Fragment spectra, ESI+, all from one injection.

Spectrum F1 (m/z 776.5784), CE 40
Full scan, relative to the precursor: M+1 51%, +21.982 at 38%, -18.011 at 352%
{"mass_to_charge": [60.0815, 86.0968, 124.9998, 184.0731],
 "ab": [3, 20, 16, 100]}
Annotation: Ion C42H83NO9P+, likely [M+H]+ of C42H82NO9P; structure open. Class: Glycerophospholipids. Retention time: 11.0 min.
Annotated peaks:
86.0968 = C5H12N+
124.9998 = C2H6O4P+
184.0731 = C5H15NO4P+

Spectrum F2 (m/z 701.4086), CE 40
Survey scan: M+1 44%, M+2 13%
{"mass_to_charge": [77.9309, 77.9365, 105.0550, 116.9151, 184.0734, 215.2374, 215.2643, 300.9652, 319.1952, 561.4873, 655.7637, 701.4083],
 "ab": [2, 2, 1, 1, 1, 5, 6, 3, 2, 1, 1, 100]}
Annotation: The ion is C42H63KO4P+. This ion alone may not settle the call. Retention time: 11.0 min.

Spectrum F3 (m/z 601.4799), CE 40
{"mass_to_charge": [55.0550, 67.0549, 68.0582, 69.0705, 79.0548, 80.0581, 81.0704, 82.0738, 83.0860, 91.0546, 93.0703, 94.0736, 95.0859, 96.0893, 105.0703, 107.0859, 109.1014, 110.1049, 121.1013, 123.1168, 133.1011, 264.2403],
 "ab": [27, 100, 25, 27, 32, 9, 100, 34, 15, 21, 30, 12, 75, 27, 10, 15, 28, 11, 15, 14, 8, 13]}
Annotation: Best ion formula, uncertain: C36H66NaO5+. The spectrum may be mixed. Retention time: 11.1 min.
Annotated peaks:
55.0550 = C4H7+
67.0549 = C5H7+
69.0705 = C5H9+
79.0548 = C6H7+
81.0704 = C6H9+
83.0860 = C6H11+
91.0546 = C7H7+
93.0703 = C7H9+
95.0859 = C7H11+
105.0703 = C8H9+
107.0859 = C8H11+
109.1014 = C8H13+
121.1013 = C9H13+
123.1168 = C9H15+
133.1011 = C10H13+

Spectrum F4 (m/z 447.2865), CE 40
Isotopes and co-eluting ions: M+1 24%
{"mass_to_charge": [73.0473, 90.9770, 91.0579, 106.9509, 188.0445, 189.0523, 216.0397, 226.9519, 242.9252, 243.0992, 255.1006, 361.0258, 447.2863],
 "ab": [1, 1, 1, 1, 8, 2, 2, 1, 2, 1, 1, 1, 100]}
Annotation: Best ion formula, uncertain: C28H40NaO3+. Retention time: 11.1 min.
Annotated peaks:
188.0445 = C9H9NaO3+•
189.0523 = C9H10NaO3+
243.0992 = C13H16NaO3+
255.1006 = C14H16NaO3+
447.2863 = C28H40NaO3+ (precursor)

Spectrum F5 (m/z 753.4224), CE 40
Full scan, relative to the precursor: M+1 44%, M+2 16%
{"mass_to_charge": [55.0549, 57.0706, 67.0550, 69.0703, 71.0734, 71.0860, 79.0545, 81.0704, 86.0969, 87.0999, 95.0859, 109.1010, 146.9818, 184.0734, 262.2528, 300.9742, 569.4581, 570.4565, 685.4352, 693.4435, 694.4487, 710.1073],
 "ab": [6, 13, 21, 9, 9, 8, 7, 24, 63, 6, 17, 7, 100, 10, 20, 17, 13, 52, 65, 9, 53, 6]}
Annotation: By mass alone: 109.1010 C8H13+, 95.0859 C7H11+, 86.0969 C5H12N+, 81.0704 C6H9+, 79.0545 C6H7+, 71.0860 C5H11+, 69.0703 C5H9+, 67.0550 C5H7+, 57.0706 C4H9+, 55.0549 C4H7+. Retention time: 11.1 min.

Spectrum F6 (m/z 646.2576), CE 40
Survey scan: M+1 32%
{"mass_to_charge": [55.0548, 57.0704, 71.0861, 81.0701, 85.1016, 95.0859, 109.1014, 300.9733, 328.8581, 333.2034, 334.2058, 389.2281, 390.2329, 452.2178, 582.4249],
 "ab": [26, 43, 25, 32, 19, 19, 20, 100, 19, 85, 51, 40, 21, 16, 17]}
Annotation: By mass alone: 109.1014 C8H13+, 95.0859 C7H11+, 85.1016 C6H13+, 81.0701 C6H9+, 71.0861 C5H11+, 57.0704 C4H9+, 55.0548 C4H7+. Retention time: 11.1 min.

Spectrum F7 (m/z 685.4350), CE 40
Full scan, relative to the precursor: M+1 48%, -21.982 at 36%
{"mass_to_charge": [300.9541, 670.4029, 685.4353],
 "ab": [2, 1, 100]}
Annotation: The ion is C42H63NaO4P+. This ion alone may not settle the call. Retention time: 11.1 min.

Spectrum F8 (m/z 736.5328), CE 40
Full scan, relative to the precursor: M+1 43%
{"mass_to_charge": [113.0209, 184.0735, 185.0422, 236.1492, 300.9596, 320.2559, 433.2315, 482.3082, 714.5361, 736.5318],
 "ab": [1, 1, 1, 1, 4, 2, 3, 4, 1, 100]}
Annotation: Ranked ion formulas (unconfirmed): C40H75NNaO9+ (92% of fragment height). Top candidate: [M+Na]+ of C40H75NO9. If C40H75NNaO9+: main product ions: 482.3082 C24H45NNaO7+, 320.2559 C18H35NNaO2+, 236.1492 C10H22NO5+, 185.0422 C6H10NaO5+, 113.0209 C3H6NaO3+. Retention time: 11.1 min.

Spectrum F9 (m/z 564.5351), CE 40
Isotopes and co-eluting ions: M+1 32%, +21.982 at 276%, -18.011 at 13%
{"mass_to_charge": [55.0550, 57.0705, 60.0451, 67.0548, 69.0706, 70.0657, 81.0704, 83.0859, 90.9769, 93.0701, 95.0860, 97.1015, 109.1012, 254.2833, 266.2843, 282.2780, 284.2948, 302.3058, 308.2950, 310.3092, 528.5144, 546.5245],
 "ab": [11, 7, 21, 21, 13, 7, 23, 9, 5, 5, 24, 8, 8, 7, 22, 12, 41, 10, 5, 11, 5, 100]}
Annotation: A weak lead: Cer 36:2;O2, C36H69NO3, [M+H]+. Retention time: 11.1 min.
Annotated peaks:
55.0550 = C4H7+
57.0705 = C4H9+
60.0451 = C2H6NO+
67.0548 = C5H7+
69.0706 = C5H9+
70.0657 = C4H8N+
81.0704 = C6H9+
83.0859 = C6H11+
93.0701 = C7H9+
95.0860 = C7H11+
97.1015 = C7H13+
109.1012 = C8H13+
266.2843 = C18H36N+
284.2948 = C18H38NO+
302.3058 = C18H40NO2+
308.2950 = C20H38NO+
528.5144 = C36H66NO+
546.5245 = C36H68NO2+

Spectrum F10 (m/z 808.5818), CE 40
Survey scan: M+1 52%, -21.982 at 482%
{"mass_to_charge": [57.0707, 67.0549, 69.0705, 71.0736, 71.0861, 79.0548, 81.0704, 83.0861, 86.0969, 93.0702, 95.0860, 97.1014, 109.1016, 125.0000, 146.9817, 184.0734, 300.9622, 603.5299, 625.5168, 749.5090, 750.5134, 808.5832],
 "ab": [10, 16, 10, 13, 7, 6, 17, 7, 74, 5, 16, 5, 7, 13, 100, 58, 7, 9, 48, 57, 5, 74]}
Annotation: Ion C44H84NNaO8P+, likely [M+Na]+ of C44H84NO8P; structure open. Class: Glycerophospholipids. Retention time: 11.1 min.
Annotated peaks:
57.0707 = C4H9+
67.0549 = C5H7+
69.0705 = C5H9+
71.0861 = C5H11+
79.0548 = C6H7+
81.0704 = C6H9+
83.0861 = C6H11+
86.0969 = C5H12N+
93.0702 = C7H9+
95.0860 = C7H11+
97.1014 = C7H13+
109.1016 = C8H13+
146.9817 = C2H5NaO4P+
749.5090 = C41H75NaO8P+
808.5832 = C44H84NNaO8P+ (precursor)

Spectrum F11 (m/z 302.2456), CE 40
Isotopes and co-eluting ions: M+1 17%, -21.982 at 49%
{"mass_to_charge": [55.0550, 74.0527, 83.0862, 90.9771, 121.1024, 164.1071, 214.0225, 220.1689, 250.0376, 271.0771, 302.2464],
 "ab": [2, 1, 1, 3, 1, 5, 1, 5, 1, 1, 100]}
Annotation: The ion is C18H33NNaO+. This ion alone may not settle the call. Retention time: 11.1 min.

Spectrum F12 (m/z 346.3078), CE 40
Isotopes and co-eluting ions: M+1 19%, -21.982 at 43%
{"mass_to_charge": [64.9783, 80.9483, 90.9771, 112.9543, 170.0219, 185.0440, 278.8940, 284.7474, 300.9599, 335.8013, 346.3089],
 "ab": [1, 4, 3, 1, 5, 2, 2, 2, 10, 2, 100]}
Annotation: The ion is C21H41NNaO+. This ion alone may not settle the call. Retention time: 11.1 min.

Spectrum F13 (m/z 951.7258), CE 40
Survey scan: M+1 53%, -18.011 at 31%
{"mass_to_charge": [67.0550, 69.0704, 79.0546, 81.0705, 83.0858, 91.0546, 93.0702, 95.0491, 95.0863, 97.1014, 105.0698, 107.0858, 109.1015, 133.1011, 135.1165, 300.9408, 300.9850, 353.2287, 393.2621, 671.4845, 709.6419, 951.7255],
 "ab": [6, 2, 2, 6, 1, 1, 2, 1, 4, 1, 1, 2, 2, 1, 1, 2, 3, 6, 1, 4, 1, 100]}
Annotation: Best ion formula, uncertain: C57H100NaO9+. Retention time: 11.1 min.
Annotated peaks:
67.0550 = C5H7+
69.0704 = C5H9+
79.0546 = C6H7+
81.0705 = C6H9+
83.0858 = C6H11+
91.0546 = C7H7+
93.0702 = C7H9+
95.0491 = C6H7O+
95.0863 = C7H11+
97.1014 = C7H13+
105.0698 = C8H9+
107.0858 = C8H11+
109.1015 = C8H13+
133.1011 = C10H13+
135.1165 = C10H15+
353.2287 = C27H29+
393.2621 = C21H38NaO5+
671.4845 = C39H68NaO7+
951.7255 = C57H100NaO9+ (precursor)

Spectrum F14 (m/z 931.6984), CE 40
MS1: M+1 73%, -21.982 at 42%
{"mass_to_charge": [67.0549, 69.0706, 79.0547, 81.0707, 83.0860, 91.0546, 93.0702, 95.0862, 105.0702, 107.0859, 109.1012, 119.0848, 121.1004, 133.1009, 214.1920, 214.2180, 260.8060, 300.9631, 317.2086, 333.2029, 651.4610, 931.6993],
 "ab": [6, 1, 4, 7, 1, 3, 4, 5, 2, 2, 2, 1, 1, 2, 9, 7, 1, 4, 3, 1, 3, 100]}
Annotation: Best ion formula, uncertain: C57H96NaO8+. Retention time: 11.1 min.
Annotated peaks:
67.0549 = C5H7+
69.0706 = C5H9+
79.0547 = C6H7+
81.0707 = C6H9+
83.0860 = C6H11+
91.0546 = C7H7+
93.0702 = C7H9+
95.0862 = C7H11+
105.0702 = C8H9+
107.0859 = C8H11+
109.1012 = C8H13+
133.1009 = C10H13+
317.2086 = C18H30NaO3+
333.2029 = C18H30NaO4+
931.6993 = C57H96NaO8+ (precursor)

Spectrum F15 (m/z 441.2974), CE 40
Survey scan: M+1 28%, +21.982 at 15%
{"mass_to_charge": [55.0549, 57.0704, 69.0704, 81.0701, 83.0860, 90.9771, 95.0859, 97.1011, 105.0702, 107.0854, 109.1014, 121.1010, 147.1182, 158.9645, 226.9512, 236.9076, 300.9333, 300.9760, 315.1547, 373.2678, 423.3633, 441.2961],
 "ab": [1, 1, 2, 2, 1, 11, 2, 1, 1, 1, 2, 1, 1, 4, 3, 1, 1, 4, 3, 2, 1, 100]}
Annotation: By mass alone: 121.1010 C9H13+, 109.1014 C8H13+, 107.0854 C8H11+, 105.0702 C8H9+, 97.1011 C7H13+, 95.0859 C7H11+, 83.0860 C6H11+, 81.0701 C6H9+, 69.0704 C5H9+, 57.0704 C4H9+, 55.0549 C4H7+. Retention time: 11.1 min.

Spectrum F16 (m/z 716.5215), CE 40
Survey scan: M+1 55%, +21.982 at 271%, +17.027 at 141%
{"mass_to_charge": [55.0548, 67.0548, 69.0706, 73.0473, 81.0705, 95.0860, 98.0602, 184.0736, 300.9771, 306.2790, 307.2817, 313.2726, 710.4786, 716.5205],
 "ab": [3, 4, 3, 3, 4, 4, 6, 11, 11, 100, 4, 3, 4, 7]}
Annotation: Ion C39H75NO8P+, likely [M+H]+ of C39H74NO8P; structure open. Class: Glycerophospholipids. Retention time: 11.1 min.
Annotated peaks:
81.0705 = C6H9+
98.0602 = C5H8NO+
184.0736 = C5H15NO4P+
306.2790 = C20H36NO+
716.5205 = C39H75NO8P+ (precursor)
Structure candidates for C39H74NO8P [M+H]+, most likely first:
LNAPE 16:0/N-18:2, CCCCCC=CCC=CCCCCCCCC(=O)NCCOP(=O)(O)OCC(O)COC(=O)CCCCCCCCCCCCCCC: 0.30
CCCCCC=CCC=CCCCCCCCC(=O)NCCOP(=O)(O)OCC(COCCCCCCCCCCCCCC)OC(C)=O: 0.08
CCCCCC=CCC=CCCCCCCCCCCCCCCCC(=O)NCCOP(=O)(O)OCC(O)COC(=O)CCCCCCC: 0.03
none of these: 0.59

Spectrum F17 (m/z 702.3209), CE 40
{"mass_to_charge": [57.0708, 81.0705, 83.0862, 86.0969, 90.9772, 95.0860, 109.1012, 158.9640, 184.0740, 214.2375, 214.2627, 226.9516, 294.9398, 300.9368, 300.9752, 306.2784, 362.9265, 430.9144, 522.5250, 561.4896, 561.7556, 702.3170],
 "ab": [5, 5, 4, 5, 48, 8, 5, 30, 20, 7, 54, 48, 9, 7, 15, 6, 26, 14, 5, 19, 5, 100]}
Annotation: By mass alone: 109.1012 C8H13+, 95.0860 C7H11+, 86.0969 C5H12N+, 83.0862 C6H11+, 81.0705 C6H9+, 57.0708 C4H9+. The spectrum may be mixed. Retention time: 11.1 min.

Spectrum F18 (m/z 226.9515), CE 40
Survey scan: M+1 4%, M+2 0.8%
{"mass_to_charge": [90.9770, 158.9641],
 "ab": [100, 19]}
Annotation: Probably not a sample metabolite as such: salt cluster ion, C3HO4F3Na3+. Retention time: 11.1 min.

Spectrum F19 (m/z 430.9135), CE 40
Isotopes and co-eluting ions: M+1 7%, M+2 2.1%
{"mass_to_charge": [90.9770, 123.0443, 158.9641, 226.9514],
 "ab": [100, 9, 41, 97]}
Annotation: Reads as inorganic or metal-containing ion. Retention time: 11.1 min.

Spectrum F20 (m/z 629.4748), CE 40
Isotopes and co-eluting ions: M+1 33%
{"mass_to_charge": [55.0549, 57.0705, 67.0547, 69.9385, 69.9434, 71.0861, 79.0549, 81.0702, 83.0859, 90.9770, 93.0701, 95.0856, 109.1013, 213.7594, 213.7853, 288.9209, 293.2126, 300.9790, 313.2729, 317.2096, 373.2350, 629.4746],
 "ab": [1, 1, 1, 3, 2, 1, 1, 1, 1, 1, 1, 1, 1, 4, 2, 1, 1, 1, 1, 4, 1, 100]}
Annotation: Best ion formula, uncertain: C37H66NaO6+. Retention time: 11.2 min.
Annotated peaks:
55.0549 = C4H7+
57.0705 = C4H9+
67.0547 = C5H7+
71.0861 = C5H11+
79.0549 = C6H7+
81.0702 = C6H9+
83.0859 = C6H11+
93.0701 = C7H9+
95.0856 = C7H11+
109.1013 = C8H13+
293.2126 = C18H29O3+
313.2729 = C19H37O3+
317.2096 = C18H30NaO3+
373.2350 = C21H34NaO4+
629.4746 = C37H66NaO6+ (precursor)

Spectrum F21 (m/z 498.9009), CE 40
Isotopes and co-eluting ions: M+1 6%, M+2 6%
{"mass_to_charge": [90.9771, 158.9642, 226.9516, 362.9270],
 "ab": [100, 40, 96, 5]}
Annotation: Probably not a sample metabolite as such: salt cluster ion, C7H3O10F6Na6+. Retention time: 11.2 min.

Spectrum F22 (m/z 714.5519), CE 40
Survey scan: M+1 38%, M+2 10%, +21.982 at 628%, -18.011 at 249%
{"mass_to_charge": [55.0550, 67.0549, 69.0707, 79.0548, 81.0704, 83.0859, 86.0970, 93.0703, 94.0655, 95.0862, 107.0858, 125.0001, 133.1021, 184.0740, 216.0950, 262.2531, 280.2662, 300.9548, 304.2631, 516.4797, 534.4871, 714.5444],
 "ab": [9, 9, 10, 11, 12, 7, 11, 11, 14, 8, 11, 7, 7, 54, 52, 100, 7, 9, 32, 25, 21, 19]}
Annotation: By mass alone: 133.1021 C10H13+, 107.0858 C8H11+, 95.0862 C7H11+, 94.0655 C6H8N+, 93.0703 C7H9+, 86.0970 C5H12N+, 83.0859 C6H11+, 81.0704 C6H9+, 79.0548 C6H7+, 69.0707 C5H9+, 67.0549 C5H7+, 55.0550 C4H7+. Retention time: 11.2 min.

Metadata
Source: Triticum aestivum
MS platform: Thermo Q Exactive HF-X Orbitrap
This injection: strain: Zhengmai 7698; extract: 80% methanol; material: grain; method: positive polarity, C18; chromatography: Reversed phase; Thermo Hypersil GOLD C18 (100 x 2.1mm, 1.9um); cultivar: ZM7698
Dataset: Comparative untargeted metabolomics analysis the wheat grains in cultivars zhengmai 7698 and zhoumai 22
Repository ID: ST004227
